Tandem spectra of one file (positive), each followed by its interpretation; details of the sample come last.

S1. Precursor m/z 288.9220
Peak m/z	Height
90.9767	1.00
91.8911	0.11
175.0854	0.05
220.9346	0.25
Likely inorganic or metal-containing ion. Retention time: 4.9 min.

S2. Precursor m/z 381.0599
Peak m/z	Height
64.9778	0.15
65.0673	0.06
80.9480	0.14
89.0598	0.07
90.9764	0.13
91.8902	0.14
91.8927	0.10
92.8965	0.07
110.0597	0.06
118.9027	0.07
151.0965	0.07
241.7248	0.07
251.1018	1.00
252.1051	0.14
Low-mass fragments fit 151.0965 C6H15O4+, 110.0597 C6H8NO+, 89.0598 C4H9O2+. Retention time: 4.9 min.

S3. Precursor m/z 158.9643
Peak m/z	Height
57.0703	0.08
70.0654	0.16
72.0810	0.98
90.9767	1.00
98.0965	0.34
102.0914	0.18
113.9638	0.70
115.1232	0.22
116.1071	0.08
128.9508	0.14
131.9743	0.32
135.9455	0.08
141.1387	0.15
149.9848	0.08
Likely inorganic or metal-containing ion. A better scan would help confirm this. Retention time: 4.9 min.

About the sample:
Sample origin: Homo sapiens
Instrument: Q Exactive
Material: serum
Data set: U19 T1000 Serum Untargeted Metabolomics
